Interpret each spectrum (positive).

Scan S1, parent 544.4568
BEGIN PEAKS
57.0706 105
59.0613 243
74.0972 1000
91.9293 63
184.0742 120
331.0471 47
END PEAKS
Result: Tentative composition C31H62NO6+. (p = 0.89). Retention time: 353 s.
Peaks:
- 57.0706 = C4H9+

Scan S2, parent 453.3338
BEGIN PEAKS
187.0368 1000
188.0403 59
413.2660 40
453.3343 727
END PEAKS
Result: C28H46NaO3+; most likely C28H46O3 as [M+Na]+. No structure assigned. Another ion of the same compound would help confirm this. (p = 0.71). Retention time: 329 s.
Peaks:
- 453.3343 = precursor
- 187.0368 = C9H8NaO3+

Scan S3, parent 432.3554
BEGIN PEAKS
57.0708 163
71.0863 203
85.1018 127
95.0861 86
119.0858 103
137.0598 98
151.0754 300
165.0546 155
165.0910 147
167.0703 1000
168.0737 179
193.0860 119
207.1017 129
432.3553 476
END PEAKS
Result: Tentative composition C28H47O3+. The selected precursor is its M+1 isotope peak. (p = 0.88). Retention time: 327 s.

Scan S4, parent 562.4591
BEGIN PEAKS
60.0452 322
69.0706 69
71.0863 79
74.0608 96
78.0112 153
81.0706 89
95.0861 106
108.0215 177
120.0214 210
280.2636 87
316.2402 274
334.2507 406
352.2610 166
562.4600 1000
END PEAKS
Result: Ranked ion formulas (unconfirmed): C31H65NO5P+ (score 0.38, explains 100%); C33H60N3O4+ (score 0.10, explains 100%). Fragments with one fitting formula: 95.0861 C7H11+, 81.0706 C6H9+, 74.0608 C3H8NO+, 71.0863 C5H11+, 69.0706 C5H9+, 60.0452 C2H6NO+. Retention time: 347 s.

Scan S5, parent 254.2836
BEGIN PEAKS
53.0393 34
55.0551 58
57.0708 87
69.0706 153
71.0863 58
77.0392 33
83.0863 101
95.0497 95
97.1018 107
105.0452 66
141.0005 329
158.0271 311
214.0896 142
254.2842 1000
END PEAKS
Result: Ion formula C17H36N+; adduct and structure open. May be an in-source fragment. Retention time: 344 s.

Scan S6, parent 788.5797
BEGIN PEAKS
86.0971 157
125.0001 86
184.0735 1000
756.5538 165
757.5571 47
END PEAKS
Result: Tentative composition C43H83NO9P+. Retention time: 333 s.
Peaks:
- 756.5538 = C42H79NO8P+
- 125.0001 = C2H6O4P+
- 86.0971 = C5H12N+

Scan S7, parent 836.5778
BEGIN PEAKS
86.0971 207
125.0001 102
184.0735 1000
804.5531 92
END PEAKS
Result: Tentative composition C47H83NO9P+. Retention time: 318 s.
Peaks:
- 804.5531 = C46H79NO8P+
- 125.0001 = C2H6O4P+
- 86.0971 = C5H12N+

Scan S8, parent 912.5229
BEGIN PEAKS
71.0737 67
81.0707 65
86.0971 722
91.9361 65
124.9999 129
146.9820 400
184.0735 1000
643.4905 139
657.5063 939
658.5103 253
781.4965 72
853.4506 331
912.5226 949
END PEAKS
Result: Losses from the precursor: C3H9N to 853.4506. Fragments with one fitting formula: 86.0971 C5H12N+, 81.0707 C6H9+. Retention time: 338 s.

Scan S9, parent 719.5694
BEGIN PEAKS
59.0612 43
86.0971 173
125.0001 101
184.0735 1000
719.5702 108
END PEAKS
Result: C39H80N2O7P+; most likely C39H79N2O7P as [M+H]+. No structure assigned. (p = 0.87). Retention time: 352 s.
Peaks:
- 719.5702 = precursor
- 125.0001 = C2H6O4P+
- 86.0971 = C5H12N+
- 59.0612 = C2H7N2+

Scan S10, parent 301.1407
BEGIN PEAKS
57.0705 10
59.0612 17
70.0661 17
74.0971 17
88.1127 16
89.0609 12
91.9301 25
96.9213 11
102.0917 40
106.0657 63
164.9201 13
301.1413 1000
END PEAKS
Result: Fragments with one fitting formula: 106.0657 C7H8N+, 89.0609 C4H9O2+, 88.1127 C5H14N+, 74.0971 C4H12N+, 70.0661 C4H8N+, 59.0612 C2H7N2+, 57.0705 C4H9+. Commonly read as 89.0609 (polyethylene glycol unit), 70.0661 (proline immonium), though other structures fit. Retention time: 325 s.

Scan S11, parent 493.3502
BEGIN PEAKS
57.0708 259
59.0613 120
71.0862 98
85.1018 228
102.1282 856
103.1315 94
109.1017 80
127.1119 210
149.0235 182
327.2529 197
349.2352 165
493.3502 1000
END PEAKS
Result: Ion formula C27H50NaO6+; adduct and structure open. Class: Glycerolipids. (p = 0.99). Retention time: 317 s.
Peaks:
- 493.3502 = precursor
- 349.2352 = C19H34NaO4+
- 149.0235 = C8H5O3+
- 127.1119 = C8H15O+
- 109.1017 = C8H13+
- 85.1018 = C6H13+
- 71.0862 = C5H11+
- 57.0708 = C4H9+

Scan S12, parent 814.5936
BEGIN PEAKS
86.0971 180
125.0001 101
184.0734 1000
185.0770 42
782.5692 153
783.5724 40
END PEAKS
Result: Losses from the precursor: CH4O to 782.5692. Fragments with one fitting formula: 86.0971 C5H12N+. Retention time: 344 s.

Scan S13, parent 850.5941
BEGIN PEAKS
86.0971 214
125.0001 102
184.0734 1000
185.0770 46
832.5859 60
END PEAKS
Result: Tentatively the lipid PC 40:6;O (C48H84NO9P, [M+H]+). (p = 0.68). Retention time: 358 s.
Peaks:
- 832.5859 = C48H83NO8P+
- 125.0001 = C2H6O4P+
- 86.0971 = C5H12N+

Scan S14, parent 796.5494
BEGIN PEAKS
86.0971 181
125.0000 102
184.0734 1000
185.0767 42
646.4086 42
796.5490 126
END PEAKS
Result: C44H79NO9P+; most likely C44H78NO9P as [M+H]+. No structure assigned. Class: Glycerophospholipids. (p = 0.80). Retention time: 320 s.
Peaks:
- 796.5490 = precursor
- 646.4086 = C33H61NO9P+
- 125.0000 = C2H6O4P+
- 86.0971 = C5H12N+

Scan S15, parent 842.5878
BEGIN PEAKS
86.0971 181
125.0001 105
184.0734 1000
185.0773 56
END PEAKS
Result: Tentatively the lipid PC 38:4;O2 (C46H84NO10P, [M+H]+). (p = 0.68). Retention time: 358 s.
Peaks:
- 125.0001 = C2H6O4P+
- 86.0971 = C5H12N+

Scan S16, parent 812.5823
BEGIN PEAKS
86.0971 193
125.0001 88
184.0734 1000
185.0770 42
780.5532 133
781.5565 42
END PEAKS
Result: Tentative composition C45H83NO9P+. Retention time: 334 s.
Peaks:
- 780.5532 = C44H79NO8P+
- 125.0001 = C2H6O4P+
- 86.0971 = C5H12N+

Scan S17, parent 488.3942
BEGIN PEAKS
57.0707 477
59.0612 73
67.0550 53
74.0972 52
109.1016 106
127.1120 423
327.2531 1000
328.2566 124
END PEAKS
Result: Tentative composition C27H54NO6+. Retention time: 351 s.
Peaks:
- 327.2531 = C19H35O4+
- 127.1120 = C8H15O+
- 109.1016 = C8H13+
- 67.0550 = C5H7+
- 57.0707 = C4H9+

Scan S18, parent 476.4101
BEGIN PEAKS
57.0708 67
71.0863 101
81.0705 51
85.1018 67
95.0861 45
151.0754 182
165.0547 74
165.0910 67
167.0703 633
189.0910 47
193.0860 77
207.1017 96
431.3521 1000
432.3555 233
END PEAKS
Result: Ranked ion formulas (unconfirmed): C30H54NO3+ (score 0.83, explains 93%). If right, neutral C30H53NO3, [M+H]+. If C30H54NO3+: fragments: 431.3521 C28H47O3+, 207.1017 C12H15O3+, 193.0860 C11H13O3+, 189.0910 C12H13O2+, 167.0703 C9H11O3+, 165.0910 C10H13O2+, 165.0547 C9H9O3+, 151.0754 C9H11O2+, 95.0861 C7H11+, 85.1018 C6H13+, 81.0705 C6H9+, 71.0863 C5H11+, 57.0708 C4H9+. Losses from the precursor: C2H7N to 431.3521. Retention time: 328 s.

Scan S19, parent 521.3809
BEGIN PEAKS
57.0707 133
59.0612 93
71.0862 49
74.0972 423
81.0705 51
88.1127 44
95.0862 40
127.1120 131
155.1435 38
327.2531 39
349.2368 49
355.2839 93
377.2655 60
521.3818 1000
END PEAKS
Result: Ion formula C29H54NaO6+; adduct and structure open. Class: Glycerolipids. (p = 0.99). Retention time: 354 s.
Peaks:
- 521.3818 = precursor
- 377.2655 = C21H38NaO4+
- 349.2368 = C19H34NaO4+
- 155.1435 = C10H19O+
- 127.1120 = C8H15O+
- 95.0862 = C7H11+
- 81.0705 = C6H9+
- 71.0862 = C5H11+
- 57.0707 = C4H9+

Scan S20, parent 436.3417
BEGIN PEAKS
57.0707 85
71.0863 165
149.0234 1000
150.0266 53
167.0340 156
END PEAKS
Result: C26H46NO4+; most likely C26H42O4 as [M+NH4]+. No structure assigned. (p = 0.92). Retention time: 331 s.
Candidates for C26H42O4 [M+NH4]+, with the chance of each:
- Dinonyl phthalate, CCCCCCCCCOC(=O)c1ccccc1C(=O)OCCCCCCCCC, p=11%
- Octyl decyl phthalate, CCCCCCCCCCOC(=O)c1ccccc1C(=O)OCCCCCCCC, p=5%
- 1-O-heptyl 2-O-undecyl benzene-1,2-dicarboxylate, CCCCCCCCCCCOC(=O)c1ccccc1C(=O)OCCCCCCC, p=4%
- bis(2-ethylheptyl) benzene-1,2-dicarboxylate, CCCCCC(CC)COC(=O)c1ccccc1C(=O)OCC(CC)CCCCC, p=3%
- none of these, p=77%
Peaks:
- 167.0340 = C8H7O4+
- 149.0234 = C8H5O3+
- 71.0863 = C5H11+
- 57.0707 = C4H9+

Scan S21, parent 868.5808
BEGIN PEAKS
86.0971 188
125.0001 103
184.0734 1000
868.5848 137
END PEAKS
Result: Tentative composition C49H84NNaO8P+. Another ion of the same compound would help confirm this. (p = 0.78). Retention time: 351 s.
Peaks:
- 868.5848 = precursor
- 86.0971 = C5H12N+

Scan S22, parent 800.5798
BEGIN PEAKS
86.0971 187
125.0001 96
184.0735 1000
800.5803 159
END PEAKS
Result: Tentative composition C44H83NO9P+. Class: Glycerophospholipids. (p = 0.88). Retention time: 330 s.
Peaks:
- 800.5803 = precursor
- 125.0001 = C2H6O4P+
- 86.0971 = C5H12N+

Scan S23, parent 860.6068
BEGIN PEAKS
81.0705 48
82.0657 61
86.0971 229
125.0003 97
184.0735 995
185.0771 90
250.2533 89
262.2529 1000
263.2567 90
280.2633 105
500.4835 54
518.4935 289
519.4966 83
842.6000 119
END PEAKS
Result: Losses from the precursor: H2O to 842.6000. Fragments with one fitting formula: 86.0971 C5H12N+, 82.0657 C5H8N+. Retention time: 350 s.

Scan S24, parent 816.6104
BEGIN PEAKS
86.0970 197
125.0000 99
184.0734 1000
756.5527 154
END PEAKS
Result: Tentative composition C45H87NO9P+. Retention time: 337 s.
Peaks:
- 756.5527 = C42H79NO8P+
- 125.0000 = C2H6O4P+
- 86.0970 = C5H12N+

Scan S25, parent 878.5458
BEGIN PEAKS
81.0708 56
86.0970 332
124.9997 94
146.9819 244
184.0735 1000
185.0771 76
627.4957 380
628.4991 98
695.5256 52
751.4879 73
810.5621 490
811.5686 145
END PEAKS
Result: Fragments with one fitting formula: 86.0970 C5H12N+, 81.0708 C6H9+. Retention time: 348 s.

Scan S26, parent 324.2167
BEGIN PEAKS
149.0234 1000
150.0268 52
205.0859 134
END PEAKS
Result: [M+NH4]+ of C18H26O4; a weak lead is 2-O-(3-methylbutyl) 1-O-pentyl benzene-1,2-dicarboxylate, CCCCCOC(=O)c1ccccc1C(=O)OCCC(C)C or something close to it. Class: Benzene and substituted derivatives. (p = 0.51). Retention time: 323 s.
Peaks:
- 149.0234 = C8H5O3+

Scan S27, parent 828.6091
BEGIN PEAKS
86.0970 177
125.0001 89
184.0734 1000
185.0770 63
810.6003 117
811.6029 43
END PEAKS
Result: Losses from the precursor: H2O to 810.6003. Fragments with one fitting formula: 86.0970 C5H12N+. Retention time: 349 s.

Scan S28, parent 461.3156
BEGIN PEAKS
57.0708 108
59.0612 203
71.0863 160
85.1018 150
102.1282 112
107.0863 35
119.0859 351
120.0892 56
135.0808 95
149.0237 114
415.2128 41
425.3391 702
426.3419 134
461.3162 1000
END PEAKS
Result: Losses from the precursor: HCl to 425.3391. Fragments with one fitting formula: 119.0859 C9H11+, 102.1282 C6H16N+, 85.1018 C6H13+, 71.0863 C5H11+, 59.0612 C2H7N2+, 57.0708 C4H9+. Retention time: 322 s.

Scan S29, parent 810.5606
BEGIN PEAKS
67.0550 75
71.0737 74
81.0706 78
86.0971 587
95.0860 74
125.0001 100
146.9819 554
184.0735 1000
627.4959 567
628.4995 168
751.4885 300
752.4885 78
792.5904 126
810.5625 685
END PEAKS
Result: Tentative composition C43H82NNaO9P+. Class: Glycerophospholipids. (p = 0.86). Retention time: 337 s.
Peaks:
- 810.5625 = precursor
- 752.4885 = C39H72NNaO9P+
- 751.4885 = C40H73NaO9P+
- 146.9819 = C2H5NaO4P+
- 95.0860 = C7H11+
- 86.0971 = C5H12N+
- 81.0706 = C6H9+
- 67.0550 = C5H7+

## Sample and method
Organism: Homo sapiens
Study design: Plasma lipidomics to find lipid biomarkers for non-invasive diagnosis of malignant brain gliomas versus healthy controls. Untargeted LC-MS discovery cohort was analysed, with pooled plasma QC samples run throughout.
This injection: extract: chloroform/methanol (2:1); material: plasma
Project: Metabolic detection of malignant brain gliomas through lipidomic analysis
